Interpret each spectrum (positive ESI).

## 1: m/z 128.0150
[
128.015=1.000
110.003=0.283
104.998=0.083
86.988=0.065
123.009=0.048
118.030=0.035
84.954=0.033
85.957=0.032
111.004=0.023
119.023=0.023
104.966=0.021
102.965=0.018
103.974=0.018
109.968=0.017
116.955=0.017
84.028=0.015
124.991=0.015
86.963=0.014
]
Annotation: The ion is C5H6NOS+. A better scan would help confirm this. Observed at 0.2 min.

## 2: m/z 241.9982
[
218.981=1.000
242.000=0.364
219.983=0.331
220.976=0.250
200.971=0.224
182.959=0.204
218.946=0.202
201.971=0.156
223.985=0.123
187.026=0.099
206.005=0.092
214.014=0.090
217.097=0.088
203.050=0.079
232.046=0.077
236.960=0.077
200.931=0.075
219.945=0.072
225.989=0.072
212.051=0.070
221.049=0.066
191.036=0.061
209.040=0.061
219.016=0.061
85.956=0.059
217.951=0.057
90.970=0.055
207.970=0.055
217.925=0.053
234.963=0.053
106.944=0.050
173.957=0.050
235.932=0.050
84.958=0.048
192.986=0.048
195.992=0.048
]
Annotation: Likely inorganic or metal-containing ion. A better scan would help confirm this. Confidence 0.73. Observed at 0.2 min.

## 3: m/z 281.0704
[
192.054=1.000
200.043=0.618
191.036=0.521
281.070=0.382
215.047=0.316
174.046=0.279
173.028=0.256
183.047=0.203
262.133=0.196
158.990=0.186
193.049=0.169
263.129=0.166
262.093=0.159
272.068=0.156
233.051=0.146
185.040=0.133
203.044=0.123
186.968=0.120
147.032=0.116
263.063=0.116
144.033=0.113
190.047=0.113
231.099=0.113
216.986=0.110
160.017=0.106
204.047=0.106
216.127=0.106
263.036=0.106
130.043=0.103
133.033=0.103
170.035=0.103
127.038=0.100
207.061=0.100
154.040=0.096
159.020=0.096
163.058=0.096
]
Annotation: Candidate ion formulas, none certain: C11H13N4O3S+ 0.31. Observed at 0.3 min.

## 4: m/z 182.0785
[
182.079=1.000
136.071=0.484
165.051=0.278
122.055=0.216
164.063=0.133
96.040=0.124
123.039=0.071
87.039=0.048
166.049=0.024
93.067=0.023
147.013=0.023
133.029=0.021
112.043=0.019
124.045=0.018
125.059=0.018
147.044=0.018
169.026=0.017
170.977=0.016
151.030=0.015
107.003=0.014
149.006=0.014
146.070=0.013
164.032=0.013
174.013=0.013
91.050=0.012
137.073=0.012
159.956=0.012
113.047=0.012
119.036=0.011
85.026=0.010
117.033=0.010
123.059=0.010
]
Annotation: Best ion formula, uncertain: C7H13NNaO3+. A better scan would help confirm this. Observed at 0.3 min.

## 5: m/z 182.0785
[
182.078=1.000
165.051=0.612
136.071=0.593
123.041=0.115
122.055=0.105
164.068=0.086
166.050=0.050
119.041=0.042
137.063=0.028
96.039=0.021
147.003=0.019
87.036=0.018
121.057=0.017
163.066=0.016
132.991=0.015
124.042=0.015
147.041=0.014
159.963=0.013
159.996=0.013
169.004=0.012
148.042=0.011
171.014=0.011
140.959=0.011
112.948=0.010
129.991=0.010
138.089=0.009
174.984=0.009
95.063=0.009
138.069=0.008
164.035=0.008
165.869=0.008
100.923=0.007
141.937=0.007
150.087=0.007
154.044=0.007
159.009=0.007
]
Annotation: Best ion formula, uncertain: C7H13NNaO3+. A better scan would help confirm this. Confidence 0.76. Observed at 0.4 min.
Peak assignments: m/z 123.041 C5H8NaO2+ (loss of C2H5NO); m/z 136.071 C6H11NNaO+ (loss of CH2O2); m/z 164.068 C7H11NNaO2+ (loss of H2O); m/z 165.051 C7H10NaO3+ (loss of NH3); m/z 182.078 C7H13NNaO3+ (precursor)

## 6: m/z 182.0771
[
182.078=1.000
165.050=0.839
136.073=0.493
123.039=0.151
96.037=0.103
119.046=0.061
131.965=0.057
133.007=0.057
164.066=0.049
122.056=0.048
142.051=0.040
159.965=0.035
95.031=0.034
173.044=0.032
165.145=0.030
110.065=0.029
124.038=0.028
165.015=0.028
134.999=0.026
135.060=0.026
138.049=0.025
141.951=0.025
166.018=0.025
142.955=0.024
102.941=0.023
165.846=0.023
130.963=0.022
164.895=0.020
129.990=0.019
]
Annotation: Best ion formula, uncertain: C7H13NNaO3+. A better scan would help confirm this. Confidence 0.74. Observed at 0.4 min.
Peak assignments: m/z 119.046 C6H8NaO+ (loss of CH5NO2); m/z 122.056 C5H9NNaO+ (loss of C2H4O2); m/z 136.073 C6H11NNaO+ (loss of CH2O2); m/z 164.066 C7H11NNaO2+ (loss of H2O); m/z 165.050 C7H10NaO3+ (loss of NH3); m/z 182.078 C7H13NNaO3+ (precursor)

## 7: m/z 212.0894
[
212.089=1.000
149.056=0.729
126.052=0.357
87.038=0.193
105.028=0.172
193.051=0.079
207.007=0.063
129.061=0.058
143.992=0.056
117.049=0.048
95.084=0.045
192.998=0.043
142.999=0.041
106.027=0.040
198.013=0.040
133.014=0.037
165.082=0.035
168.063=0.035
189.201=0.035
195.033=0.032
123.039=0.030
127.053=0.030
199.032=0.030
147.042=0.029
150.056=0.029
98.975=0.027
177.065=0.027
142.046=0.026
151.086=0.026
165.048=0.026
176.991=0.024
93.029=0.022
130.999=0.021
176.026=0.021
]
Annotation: Best ion formula, uncertain: C10H14NO4+. A better scan would help confirm this. Much of the strong signal is not assigned to this ion. Observed at 0.5 min.

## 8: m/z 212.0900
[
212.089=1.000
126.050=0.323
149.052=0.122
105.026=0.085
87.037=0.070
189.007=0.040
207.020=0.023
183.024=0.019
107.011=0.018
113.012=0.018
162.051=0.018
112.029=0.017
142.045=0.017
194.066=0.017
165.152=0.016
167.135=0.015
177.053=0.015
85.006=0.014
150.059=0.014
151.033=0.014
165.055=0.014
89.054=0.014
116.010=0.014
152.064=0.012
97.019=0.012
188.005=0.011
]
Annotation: Best ion formula, uncertain: C10H14NO4+. A better scan would help confirm this. Observed at 0.5 min.

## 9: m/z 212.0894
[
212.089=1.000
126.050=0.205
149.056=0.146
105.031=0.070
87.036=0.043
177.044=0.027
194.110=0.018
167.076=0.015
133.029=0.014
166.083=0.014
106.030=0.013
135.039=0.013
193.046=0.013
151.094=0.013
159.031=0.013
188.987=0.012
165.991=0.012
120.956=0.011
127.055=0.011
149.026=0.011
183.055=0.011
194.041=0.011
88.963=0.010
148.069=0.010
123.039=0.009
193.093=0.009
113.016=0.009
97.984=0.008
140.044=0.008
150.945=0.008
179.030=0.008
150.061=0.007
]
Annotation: Best ion formula, uncertain: C10H14NO4+. A better scan would help confirm this. Observed at 0.5 min.

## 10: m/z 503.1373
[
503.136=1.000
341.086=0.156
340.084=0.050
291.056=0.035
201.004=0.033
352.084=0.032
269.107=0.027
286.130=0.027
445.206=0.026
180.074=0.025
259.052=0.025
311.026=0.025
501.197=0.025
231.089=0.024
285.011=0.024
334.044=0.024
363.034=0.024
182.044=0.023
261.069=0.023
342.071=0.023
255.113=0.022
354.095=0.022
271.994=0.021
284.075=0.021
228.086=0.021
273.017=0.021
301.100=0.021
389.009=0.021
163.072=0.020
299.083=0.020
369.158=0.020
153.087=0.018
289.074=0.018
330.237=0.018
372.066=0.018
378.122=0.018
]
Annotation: Precursor loses C6H10O5 to 341.086. Observed at 0.5 min.

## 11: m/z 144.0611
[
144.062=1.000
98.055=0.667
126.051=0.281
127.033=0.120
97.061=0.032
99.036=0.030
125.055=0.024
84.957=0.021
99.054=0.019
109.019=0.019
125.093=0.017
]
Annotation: Precursor loses NH3 to 127.033, H2O to 126.051, CH2O2 to 98.055. Observed at 0.5 min.

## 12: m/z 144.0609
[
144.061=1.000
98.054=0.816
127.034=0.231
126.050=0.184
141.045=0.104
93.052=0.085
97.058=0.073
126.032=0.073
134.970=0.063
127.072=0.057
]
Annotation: Precursor loses NH3 to 127.034, H2O to 126.050, CH2O2 to 98.054. Observed at 0.5 min.

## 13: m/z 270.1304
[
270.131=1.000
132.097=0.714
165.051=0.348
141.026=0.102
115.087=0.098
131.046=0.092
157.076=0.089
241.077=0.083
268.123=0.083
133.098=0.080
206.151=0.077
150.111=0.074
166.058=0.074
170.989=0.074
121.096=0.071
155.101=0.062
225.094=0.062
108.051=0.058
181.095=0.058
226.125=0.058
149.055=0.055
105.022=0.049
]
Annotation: Best ion formula, uncertain: C13H20NO5+. A better scan would help confirm this. Much of the strong signal is not assigned to this ion. Observed at 0.9 min.

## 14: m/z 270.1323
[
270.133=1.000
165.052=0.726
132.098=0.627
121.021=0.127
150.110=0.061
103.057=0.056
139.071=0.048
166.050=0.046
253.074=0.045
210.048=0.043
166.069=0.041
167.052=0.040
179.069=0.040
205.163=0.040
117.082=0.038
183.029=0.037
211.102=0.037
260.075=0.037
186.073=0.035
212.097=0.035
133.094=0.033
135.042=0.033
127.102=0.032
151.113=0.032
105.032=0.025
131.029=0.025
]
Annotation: The ion is C13H20NO5+. A better scan would help confirm this. Observed at 0.9 min.

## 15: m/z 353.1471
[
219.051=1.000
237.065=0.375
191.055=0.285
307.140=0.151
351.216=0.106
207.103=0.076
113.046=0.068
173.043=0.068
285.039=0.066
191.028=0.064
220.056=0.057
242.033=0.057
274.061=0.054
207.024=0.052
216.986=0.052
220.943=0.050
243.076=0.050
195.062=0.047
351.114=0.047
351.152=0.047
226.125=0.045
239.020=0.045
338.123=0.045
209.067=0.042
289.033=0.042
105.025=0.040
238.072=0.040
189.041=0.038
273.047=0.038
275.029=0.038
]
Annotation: Best ion formula, uncertain: C20H21N2O4+. A better scan would help confirm this. Confidence 0.70. Observed at 1.0 min.
Peak assignments: m/z 237.065 C14H9N2O2+; m/z 243.076 C13H11N2O3+; m/z 307.140 C19H19N2O2+ (loss of CH2O2)

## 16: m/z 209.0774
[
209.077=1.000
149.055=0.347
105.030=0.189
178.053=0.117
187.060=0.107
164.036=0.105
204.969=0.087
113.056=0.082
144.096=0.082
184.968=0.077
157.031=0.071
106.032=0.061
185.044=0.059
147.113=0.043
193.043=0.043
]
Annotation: Best ion formula, uncertain: C9H14NaO4+. A better scan would help confirm this. Observed at 1.1 min.

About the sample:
Sample origin: Homo sapiens
Mass spectrometer: maXis
Study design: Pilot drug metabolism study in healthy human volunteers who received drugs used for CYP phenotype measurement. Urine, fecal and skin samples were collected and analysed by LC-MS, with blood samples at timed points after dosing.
Run details: material: skin; clinical group: healthy
Title: DrugMetabolism
